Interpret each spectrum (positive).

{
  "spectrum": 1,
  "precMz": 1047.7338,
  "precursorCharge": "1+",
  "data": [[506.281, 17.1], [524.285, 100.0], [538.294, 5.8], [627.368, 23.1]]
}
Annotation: Tentative composition C52H109N2O14P2+. This scan alone may not settle the call. Some main peaks are unassigned, so the spectrum may be mixed. RT 9.1 min.

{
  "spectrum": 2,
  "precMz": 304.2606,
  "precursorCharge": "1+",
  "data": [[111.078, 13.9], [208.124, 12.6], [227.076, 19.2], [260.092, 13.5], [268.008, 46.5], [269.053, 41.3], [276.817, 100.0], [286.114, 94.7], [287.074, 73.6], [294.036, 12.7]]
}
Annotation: Composition C18H35NNaO+; not identified further. Another ion of the same compound would help confirm this. Some main peaks are unassigned, so the spectrum may be mixed. RT 9.6 min.

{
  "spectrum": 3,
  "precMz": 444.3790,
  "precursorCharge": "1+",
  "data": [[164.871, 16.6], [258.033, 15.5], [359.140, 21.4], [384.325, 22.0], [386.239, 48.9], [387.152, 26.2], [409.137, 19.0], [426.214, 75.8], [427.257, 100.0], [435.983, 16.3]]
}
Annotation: Reads as siloxane background ion. This scan alone may not settle the call. Confidence 0.93. RT 9.8 min.

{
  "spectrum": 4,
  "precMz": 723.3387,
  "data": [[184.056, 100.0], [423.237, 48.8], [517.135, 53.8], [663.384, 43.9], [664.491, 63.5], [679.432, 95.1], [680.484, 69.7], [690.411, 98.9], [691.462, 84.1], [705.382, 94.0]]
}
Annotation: Tentative composition C35H58NaO10P2+. Another ion of the same compound would help confirm this. RT 8.6 min.

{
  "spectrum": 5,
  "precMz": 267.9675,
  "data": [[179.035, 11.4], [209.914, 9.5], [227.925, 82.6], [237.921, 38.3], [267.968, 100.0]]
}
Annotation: Reads as inorganic or metal-containing ion. Confidence 0.80. RT 10.3 min.

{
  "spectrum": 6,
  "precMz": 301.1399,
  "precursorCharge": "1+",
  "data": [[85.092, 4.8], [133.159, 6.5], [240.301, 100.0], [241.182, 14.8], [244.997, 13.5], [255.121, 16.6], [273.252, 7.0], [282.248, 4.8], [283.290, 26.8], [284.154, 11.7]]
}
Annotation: Composition C16H22NaO4+; not identified further. Another ion of the same compound would help confirm this. Some main peaks are unassigned, so the spectrum may be mixed. RT 9.3 min.

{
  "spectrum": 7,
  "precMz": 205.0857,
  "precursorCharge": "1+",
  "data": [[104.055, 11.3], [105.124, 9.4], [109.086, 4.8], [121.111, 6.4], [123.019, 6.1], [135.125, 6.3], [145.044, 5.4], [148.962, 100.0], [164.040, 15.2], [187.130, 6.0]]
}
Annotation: Tentative composition C12H13O3+. This scan alone may not settle the call. Some main peaks are unassigned, so the spectrum may be mixed. RT 10.1 min.

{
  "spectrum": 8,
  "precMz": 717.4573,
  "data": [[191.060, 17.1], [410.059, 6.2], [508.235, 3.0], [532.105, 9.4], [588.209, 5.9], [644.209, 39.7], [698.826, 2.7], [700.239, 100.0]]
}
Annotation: Tentative composition C42H61N4O6+. This scan alone may not settle the call. Some main peaks are unassigned, so the spectrum may be mixed. RT 10.5 min.

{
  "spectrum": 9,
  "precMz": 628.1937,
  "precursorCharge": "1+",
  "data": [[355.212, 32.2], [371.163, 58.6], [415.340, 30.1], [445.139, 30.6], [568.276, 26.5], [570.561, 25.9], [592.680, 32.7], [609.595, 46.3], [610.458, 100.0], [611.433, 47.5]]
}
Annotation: Reads as siloxane background ion. This scan alone may not settle the call. Confidence 0.93. RT 10.2 min.

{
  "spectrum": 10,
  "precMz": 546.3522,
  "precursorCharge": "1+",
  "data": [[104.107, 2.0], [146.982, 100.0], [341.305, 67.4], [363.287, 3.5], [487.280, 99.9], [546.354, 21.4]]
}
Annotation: Main product ions: 487.280 C23H45NaO7P+, 341.305 C21H41O3+, 146.982 C2H5NaO4P+. Probably LPC 18:0, C26H54NO7P, as [M+Na]+. Confidence 0.74. RT 8.7 min.

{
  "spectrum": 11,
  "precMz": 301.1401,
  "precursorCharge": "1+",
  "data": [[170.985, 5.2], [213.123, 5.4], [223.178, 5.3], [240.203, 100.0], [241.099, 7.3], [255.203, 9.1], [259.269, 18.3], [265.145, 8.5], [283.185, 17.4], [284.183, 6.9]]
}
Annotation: Tentative composition C16H22NaO4+. This scan alone may not settle the call. Some main peaks are unassigned, so the spectrum may be mixed. RT 10.3 min.

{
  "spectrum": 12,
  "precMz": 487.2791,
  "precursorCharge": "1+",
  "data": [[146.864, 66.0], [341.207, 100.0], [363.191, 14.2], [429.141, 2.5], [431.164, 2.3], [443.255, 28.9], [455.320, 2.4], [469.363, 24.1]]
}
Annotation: Tentative composition C23H45NaO7P+. This scan alone may not settle the call. RT 9.1 min.

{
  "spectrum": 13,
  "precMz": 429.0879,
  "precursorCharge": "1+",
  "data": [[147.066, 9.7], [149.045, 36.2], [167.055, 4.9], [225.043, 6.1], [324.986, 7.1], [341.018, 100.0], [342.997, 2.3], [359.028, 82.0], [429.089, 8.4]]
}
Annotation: Reads as siloxane background ion. Confidence 0.95. RT 9.4 min.

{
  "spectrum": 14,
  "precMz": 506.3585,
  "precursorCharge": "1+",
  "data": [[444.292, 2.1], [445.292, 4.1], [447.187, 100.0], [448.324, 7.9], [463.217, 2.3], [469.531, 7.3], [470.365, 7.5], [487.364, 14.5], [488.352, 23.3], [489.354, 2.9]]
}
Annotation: Tentative composition C26H53NO6P+. This scan alone may not settle the call. Some main peaks are unassigned, so the spectrum may be mixed. RT 9.3 min.

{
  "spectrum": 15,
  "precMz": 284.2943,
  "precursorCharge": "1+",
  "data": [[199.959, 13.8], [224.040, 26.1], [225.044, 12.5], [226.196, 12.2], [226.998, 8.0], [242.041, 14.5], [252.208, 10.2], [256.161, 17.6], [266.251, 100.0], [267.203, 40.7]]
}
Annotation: Tentative composition C18H38NO+. Some main peaks are unassigned, so the spectrum may be mixed. RT 10.3 min.

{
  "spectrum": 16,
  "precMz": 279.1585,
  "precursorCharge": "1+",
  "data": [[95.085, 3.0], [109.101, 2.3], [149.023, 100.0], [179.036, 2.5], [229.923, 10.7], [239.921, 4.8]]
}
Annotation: C16H23O4+; most likely C16H22O4 as [M+H]+. No structure assigned. Class: Benzene and substituted derivatives. Confidence 0.92. RT 8.8 min.
Possible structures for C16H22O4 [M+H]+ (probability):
  Dibutyl phthalate, CCCCOC(=O)c1ccccc1C(=O)OCCCC 0.30
  Diisobutyl phthalate, CC(C)COC(=O)c1ccccc1C(=O)OCC(C)C 0.08
  MEHP, CCCCC(CC)COC(=O)c1ccccc1C(=O)O 0.05
  Octyl hydrogen phthalate, CCCCCCCCOC(=O)c1ccccc1C(=O)O 0.05
  not listed 0.52

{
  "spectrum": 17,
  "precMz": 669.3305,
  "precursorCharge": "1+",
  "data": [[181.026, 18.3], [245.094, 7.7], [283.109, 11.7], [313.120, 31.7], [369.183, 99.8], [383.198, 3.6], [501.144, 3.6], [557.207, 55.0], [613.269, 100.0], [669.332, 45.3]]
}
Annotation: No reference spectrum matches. Ranked ion formulas (unconfirmed): C34H55O9P2+ (score 0.17, explains 100%). Precursor loses C4H8 to 613.269. RT 8.8 min.

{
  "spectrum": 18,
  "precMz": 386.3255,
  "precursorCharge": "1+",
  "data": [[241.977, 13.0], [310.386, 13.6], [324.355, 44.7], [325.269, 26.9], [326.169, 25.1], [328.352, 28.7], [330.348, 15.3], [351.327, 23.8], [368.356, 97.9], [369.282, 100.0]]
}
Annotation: Tentative composition C22H44NO4+. Some main peaks are unassigned, so the spectrum may be mixed. RT 9.8 min.

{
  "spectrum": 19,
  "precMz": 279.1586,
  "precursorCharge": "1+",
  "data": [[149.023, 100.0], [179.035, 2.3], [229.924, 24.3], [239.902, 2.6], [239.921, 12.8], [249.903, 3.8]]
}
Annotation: C16H23O4+; most likely C16H22O4 as [M+H]+. No structure assigned. Class: Benzene and substituted derivatives. This scan alone may not settle the call. Confidence 0.72. RT 9.7 min.
Possible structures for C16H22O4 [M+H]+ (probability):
  Dibutyl phthalate, CCCCOC(=O)c1ccccc1C(=O)OCCCC 0.25
  Diisobutyl phthalate, CC(C)COC(=O)c1ccccc1C(=O)OCC(C)C 0.07
  Octyl hydrogen phthalate, CCCCCCCCOC(=O)c1ccccc1C(=O)O 0.05
  not listed 0.63

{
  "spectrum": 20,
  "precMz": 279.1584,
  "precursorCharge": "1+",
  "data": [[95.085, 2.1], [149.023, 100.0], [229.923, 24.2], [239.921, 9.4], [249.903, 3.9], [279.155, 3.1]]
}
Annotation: C16H23O4+; most likely C16H22O4 as [M+H]+. No structure assigned. Class: Benzene and substituted derivatives. Confidence 0.92. RT 9.3 min.
Possible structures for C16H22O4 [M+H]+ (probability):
  Dibutyl phthalate, CCCCOC(=O)c1ccccc1C(=O)OCCCC 0.30
  Diisobutyl phthalate, CC(C)COC(=O)c1ccccc1C(=O)OCC(C)C 0.08
  MEHP, CCCCC(CC)COC(=O)c1ccccc1C(=O)O 0.05
  Octyl hydrogen phthalate, CCCCCCCCOC(=O)c1ccccc1C(=O)O 0.05
  not listed 0.52

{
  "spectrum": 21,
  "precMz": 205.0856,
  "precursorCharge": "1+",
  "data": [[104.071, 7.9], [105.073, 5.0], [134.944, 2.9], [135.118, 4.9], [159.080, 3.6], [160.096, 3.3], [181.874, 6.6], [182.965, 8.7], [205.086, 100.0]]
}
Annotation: Tentative composition C12H13O3+. This scan alone may not settle the call. RT 10.4 min.

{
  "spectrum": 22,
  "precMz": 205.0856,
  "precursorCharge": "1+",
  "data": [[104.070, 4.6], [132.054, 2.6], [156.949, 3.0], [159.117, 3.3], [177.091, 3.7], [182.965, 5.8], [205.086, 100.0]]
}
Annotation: Tentative composition C12H13O3+. This scan alone may not settle the call. RT 9.6 min.

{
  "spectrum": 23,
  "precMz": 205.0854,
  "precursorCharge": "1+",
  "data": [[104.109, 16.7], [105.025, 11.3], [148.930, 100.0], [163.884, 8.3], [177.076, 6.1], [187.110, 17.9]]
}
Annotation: Tentative composition C12H13O3+. This scan alone may not settle the call. Some main peaks are unassigned, so the spectrum may be mixed. RT 9.2 min.

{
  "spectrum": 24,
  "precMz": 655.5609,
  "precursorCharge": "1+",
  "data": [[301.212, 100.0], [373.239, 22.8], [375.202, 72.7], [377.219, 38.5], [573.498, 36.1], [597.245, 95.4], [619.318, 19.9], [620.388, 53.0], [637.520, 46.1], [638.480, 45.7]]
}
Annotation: Fragments: 573.498 C36H65N2O3+, 301.212 C15H29N2O4+. Tentative composition C38H75N2O6+. Some main peaks are unassigned, so the spectrum may be mixed. RT 8.7 min.

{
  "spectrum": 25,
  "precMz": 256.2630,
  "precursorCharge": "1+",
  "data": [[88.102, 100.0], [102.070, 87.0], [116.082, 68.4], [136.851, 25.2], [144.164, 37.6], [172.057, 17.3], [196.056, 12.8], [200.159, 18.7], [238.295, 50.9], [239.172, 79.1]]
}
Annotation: Tentative composition C16H34NO+. Some main peaks are unassigned, so the spectrum may be mixed. RT 9.2 min.

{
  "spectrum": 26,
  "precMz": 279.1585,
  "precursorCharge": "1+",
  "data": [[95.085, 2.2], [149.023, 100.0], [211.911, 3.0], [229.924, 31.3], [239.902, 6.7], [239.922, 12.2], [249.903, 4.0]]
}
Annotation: Tentatively Dibutyl phthalate, CCCCOC(=O)c1ccccc1C(=O)OCCCC or a related isomer (C16H22O4, [M+H]+). Confidence 0.54. RT 10.2 min.
Possible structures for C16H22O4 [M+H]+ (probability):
  Dibutyl phthalate, CCCCOC(=O)c1ccccc1C(=O)OCCCC 0.35
  not listed 0.65

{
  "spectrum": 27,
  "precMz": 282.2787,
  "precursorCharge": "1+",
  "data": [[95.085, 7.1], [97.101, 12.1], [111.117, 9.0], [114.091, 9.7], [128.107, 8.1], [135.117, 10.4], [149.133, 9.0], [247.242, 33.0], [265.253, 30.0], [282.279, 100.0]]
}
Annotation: Fragments: 265.253 C18H33O+, 247.242 C18H31+, 149.133 C11H17+, 135.117 C10H15+, 114.091 C6H12NO+, 97.101 C7H13+. Tentatively the lipid FA 18:1 amide (C18H35NO, [M+H]+). Confidence 0.50. RT 9.5 min.

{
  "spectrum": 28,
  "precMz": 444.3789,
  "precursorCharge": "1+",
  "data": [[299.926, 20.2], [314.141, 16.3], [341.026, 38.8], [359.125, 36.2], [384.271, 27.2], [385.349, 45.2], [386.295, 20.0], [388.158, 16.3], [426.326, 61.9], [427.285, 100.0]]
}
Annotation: Reads as siloxane background ion. This scan alone may not settle the call. Confidence 0.93. RT 10.3 min.

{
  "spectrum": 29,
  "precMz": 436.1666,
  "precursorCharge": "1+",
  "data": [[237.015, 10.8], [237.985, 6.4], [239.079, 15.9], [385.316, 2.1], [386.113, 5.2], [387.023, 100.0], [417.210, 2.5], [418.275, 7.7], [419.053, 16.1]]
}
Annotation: Tentative composition C24H23FN3O4+. This scan alone may not settle the call. Some main peaks are unassigned, so the spectrum may be mixed. RT 10.1 min.

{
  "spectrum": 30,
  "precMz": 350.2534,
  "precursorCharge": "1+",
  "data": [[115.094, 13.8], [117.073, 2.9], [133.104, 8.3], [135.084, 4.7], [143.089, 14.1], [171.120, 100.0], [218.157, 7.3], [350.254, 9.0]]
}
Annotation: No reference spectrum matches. Ranked ion formulas (unconfirmed): C18H40NOS2+ (score 0.12, explains 79%). RT 8.8 min.

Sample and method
Species: Homo sapiens
Instrument: LTQ Velos ETD
This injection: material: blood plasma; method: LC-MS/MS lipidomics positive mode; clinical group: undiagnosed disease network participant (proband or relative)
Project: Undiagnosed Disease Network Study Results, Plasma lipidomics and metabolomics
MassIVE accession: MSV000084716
